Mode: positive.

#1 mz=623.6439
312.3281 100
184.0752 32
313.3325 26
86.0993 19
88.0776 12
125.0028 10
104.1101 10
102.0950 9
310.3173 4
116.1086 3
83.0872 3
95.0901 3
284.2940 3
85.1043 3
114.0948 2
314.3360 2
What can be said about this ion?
Possibly a dimer of the ion at 312.3281. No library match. Candidate ion formulas, none certain: C40H83N2O2+ (score 0.37, explains 42%). Elutes at 4.7 min.

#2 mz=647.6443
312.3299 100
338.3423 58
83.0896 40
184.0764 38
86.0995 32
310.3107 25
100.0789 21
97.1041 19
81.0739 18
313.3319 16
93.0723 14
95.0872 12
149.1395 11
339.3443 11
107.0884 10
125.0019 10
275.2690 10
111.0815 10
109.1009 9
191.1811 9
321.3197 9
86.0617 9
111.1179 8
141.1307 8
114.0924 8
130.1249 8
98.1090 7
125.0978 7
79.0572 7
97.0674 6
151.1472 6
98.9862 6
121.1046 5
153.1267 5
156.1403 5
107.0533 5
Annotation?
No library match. No confident formula. Fragments with one fitting formula: 149.1395 C5H17N4O+, 114.0924 C6H12NO+, 111.1179 C8H15+, 111.0815 C7H11O+. Elutes at 4.8 min.

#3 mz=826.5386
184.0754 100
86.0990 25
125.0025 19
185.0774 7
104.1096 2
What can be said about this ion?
Ion formula probably C46H78NNaO8P+. Class: Glycerophospholipids. This ion alone may not settle the call. (p = 0.90). Elutes at 4.8 min.
Peaks:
  184.0754: C12H10NO+

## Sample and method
Instrument: maXis
Run type: pooled QC
Study: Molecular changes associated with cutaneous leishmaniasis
